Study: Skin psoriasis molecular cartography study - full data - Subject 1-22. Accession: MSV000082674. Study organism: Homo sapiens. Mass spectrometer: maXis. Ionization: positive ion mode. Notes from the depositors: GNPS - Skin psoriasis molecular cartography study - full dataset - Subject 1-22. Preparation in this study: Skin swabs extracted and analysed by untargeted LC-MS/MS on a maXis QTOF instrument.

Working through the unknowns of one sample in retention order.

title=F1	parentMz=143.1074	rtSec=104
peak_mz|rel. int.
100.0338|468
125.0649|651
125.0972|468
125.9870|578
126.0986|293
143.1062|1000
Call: Best ion formula, uncertain: C8H15O2+. This scan alone may not settle the call.

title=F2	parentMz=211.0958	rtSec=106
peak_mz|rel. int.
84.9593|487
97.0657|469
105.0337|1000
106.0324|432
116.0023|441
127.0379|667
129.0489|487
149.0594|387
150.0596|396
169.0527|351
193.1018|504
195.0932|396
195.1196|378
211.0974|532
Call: Best ion formula, uncertain: C11H15O4+. Some main peaks are unassigned, so the spectrum may be mixed.

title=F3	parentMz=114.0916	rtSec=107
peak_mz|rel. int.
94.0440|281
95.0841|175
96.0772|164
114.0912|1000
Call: Best ion formula, uncertain: C6H12NO+.

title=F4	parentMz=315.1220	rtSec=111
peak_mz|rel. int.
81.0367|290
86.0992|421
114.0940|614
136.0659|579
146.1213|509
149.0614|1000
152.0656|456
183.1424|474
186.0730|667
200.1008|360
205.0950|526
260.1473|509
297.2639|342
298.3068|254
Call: Best ion formula, uncertain: C18H19O5+. This scan alone may not settle the call. Some main peaks are unassigned, so the spectrum may be mixed.

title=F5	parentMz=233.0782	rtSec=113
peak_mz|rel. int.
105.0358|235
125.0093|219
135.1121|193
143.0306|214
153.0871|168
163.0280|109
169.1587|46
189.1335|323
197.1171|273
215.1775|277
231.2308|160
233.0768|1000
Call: Best ion formula, uncertain: C11H14NaO4+. This ion alone may not settle the call.

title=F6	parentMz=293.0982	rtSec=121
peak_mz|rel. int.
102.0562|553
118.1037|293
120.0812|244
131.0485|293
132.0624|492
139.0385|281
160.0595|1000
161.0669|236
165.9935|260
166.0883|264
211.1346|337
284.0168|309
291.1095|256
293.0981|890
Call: Tentatively EDTA, O=C(O)CN(CCN(CC(=O)O)CC(=O)O)CC(=O)O (C10H16N2O8, [M+H]+).

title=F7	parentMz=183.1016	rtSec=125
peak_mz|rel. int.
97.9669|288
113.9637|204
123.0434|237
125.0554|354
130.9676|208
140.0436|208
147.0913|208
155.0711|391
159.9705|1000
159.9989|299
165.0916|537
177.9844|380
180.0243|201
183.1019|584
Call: Best ion formula, uncertain: C10H15O3+. Some main peaks are unassigned, so the spectrum may be mixed.

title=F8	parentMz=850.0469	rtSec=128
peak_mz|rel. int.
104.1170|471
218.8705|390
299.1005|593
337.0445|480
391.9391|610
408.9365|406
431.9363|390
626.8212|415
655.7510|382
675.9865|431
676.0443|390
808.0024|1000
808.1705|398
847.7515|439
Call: Precursor loses C3H6 to 808.0024. Fragments with one fitting formula: 104.1170 C4H14N3+. No confident formula. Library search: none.

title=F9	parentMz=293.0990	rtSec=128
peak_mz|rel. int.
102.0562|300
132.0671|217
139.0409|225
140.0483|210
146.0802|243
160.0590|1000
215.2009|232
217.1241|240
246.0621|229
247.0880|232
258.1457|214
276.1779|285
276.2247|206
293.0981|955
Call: Tentatively EDTA, O=C(O)CN(CCN(CC(=O)O)CC(=O)O)CC(=O)O (C10H16N2O8, [M+H]+).

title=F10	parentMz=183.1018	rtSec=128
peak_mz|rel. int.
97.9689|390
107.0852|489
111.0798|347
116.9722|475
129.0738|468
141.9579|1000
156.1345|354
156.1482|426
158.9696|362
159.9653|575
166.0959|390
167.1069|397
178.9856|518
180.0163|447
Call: Best ion formula, uncertain: C10H15O3+. Some main peaks are unassigned, so the spectrum may be mixed.

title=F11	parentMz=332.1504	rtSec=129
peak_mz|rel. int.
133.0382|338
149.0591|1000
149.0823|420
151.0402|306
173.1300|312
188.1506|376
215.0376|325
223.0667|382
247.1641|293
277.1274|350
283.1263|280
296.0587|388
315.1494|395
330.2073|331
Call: Best ion formula, uncertain: C18H22NO5+. This scan alone may not settle the call. Some main peaks are unassigned, so the spectrum may be mixed.

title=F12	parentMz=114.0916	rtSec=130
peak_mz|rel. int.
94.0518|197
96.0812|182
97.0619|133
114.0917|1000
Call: Likely formula C6H11NO ([M+H]+, ion C6H12NO+).

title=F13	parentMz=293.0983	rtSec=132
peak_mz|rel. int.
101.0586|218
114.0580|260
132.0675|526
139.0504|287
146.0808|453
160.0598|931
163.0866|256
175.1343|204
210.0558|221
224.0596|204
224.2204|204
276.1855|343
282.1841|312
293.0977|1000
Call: Tentatively EDTA, O=C(O)CN(CCN(CC(=O)O)CC(=O)O)CC(=O)O (C10H16N2O8, [M+H]+).

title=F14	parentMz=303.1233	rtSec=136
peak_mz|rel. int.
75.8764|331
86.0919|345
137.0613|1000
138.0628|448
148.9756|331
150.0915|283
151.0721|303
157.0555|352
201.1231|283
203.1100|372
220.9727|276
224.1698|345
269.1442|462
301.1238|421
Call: Best ion formula, uncertain: C17H19O5+. This scan alone may not settle the call. Some main peaks are unassigned, so the spectrum may be mixed.

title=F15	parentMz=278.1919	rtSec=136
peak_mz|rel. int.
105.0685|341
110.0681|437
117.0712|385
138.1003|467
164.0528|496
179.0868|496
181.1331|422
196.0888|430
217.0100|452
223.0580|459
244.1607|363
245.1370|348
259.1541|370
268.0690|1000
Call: Best ion formula, uncertain: C20H24N+. This scan alone may not settle the call. Some main peaks are unassigned, so the spectrum may be mixed.

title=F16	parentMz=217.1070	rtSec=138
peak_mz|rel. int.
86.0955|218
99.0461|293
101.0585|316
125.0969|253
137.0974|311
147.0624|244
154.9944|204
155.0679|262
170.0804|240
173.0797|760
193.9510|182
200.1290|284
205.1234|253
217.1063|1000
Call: Fragments with one fitting formula: 125.0969 C8H13O+, 86.0955 C5H12N+. No confident formula. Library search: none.

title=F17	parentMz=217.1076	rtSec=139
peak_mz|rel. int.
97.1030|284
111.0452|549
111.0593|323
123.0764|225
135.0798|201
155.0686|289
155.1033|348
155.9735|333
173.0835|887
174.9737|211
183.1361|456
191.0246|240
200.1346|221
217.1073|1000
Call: Best ion formula, uncertain: C10H17O5+. This ion alone may not settle the call. Some main peaks are unassigned, so the spectrum may be mixed.

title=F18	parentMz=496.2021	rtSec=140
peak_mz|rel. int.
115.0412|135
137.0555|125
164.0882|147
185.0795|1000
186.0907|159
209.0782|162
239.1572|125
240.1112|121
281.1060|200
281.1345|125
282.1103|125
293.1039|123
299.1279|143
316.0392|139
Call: Likely formula C20H30O13 ([M+NH4]+, ion C20H34NO13+). (p = 0.87).
Ranked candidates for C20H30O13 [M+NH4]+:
- Kelampayoside A, COc1cc(OC2OC(COC3OCC(O)(CO)C3O)C(O)C(O)C2O)cc(OC)c1OC, p=0.10
- COc1cc(OC2OC(COC3OCC(O)C(O)C3O)C(O)C(O)C2O)cc(OC)c1OC, p=0.04
- other, p=0.86
Annotated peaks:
- 185.0795: C9H13O4+
- 186.0907: C12H12NO+
- 282.1103: C14H18O6+•
- 299.1279: C18H19O4+

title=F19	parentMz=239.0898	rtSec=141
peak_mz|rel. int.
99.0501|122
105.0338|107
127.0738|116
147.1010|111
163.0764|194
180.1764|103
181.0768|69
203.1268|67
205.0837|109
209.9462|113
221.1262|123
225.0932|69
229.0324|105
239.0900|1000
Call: Best ion formula, uncertain: C10H16NaO5+. This ion alone may not settle the call.

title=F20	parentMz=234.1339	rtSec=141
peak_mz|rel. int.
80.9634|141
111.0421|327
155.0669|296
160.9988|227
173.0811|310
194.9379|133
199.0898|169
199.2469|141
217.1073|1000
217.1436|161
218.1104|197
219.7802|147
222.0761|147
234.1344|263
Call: Composition C10H20NO5+; not identified further. This scan alone may not settle the call. Some main peaks are unassigned, so the spectrum may be mixed.

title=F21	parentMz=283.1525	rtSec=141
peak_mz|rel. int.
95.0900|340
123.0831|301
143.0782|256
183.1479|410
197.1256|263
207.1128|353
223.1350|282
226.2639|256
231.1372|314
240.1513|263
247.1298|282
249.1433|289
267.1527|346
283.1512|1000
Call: Best ion formula, uncertain: C15H23O5+. This scan alone may not settle the call. Some main peaks are unassigned, so the spectrum may be mixed.

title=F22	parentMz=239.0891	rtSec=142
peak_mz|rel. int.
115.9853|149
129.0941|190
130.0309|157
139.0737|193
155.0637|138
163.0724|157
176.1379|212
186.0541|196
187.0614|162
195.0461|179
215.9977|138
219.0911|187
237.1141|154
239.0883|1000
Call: Best ion formula, uncertain: C10H16NaO5+. This ion alone may not settle the call.

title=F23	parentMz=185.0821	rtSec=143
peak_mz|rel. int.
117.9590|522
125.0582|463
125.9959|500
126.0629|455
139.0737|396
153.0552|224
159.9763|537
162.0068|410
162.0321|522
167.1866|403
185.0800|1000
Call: Composition C9H13O4+; not identified further. This scan alone may not settle the call.

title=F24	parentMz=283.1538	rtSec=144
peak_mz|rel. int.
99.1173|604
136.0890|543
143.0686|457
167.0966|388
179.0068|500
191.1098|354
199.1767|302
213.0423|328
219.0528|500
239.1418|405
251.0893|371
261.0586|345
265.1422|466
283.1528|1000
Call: Best ion formula, uncertain: C15H23O5+. This scan alone may not settle the call. Some main peaks are unassigned, so the spectrum may be mixed.

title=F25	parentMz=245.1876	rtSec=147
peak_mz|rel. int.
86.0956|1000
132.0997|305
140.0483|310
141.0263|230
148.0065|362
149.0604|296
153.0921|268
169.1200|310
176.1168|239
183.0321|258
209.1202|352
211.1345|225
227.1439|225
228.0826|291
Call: Composition C12H25N2O3+; not identified further. This scan alone may not settle the call. Some main peaks are unassigned, so the spectrum may be mixed.

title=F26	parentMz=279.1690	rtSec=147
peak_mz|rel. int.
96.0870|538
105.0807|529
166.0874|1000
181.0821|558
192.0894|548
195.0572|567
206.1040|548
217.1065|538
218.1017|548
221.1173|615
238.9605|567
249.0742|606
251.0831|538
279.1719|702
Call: Best ion formula, uncertain: C15H23N2O3+. This scan alone may not settle the call. Some main peaks are unassigned, so the spectrum may be mixed.

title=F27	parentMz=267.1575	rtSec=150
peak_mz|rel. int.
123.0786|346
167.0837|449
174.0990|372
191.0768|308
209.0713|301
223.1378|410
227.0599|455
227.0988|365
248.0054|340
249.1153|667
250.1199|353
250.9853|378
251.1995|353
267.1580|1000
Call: Best ion formula, uncertain: C15H23O4+. This scan alone may not settle the call. Some main peaks are unassigned, so the spectrum may be mixed.

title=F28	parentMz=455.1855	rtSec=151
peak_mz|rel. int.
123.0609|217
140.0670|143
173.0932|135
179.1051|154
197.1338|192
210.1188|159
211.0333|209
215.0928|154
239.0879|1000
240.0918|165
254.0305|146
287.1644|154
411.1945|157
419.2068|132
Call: Precursor loses HCl to 419.2068, CO2 to 411.1945. No confident formula. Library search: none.

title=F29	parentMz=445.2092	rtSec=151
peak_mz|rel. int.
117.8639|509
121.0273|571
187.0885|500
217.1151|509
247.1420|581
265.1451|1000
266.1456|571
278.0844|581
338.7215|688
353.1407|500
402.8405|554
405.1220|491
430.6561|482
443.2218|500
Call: Best ion formula, uncertain: C21H33O10+. This scan alone may not settle the call. Some main peaks are unassigned, so the spectrum may be mixed.
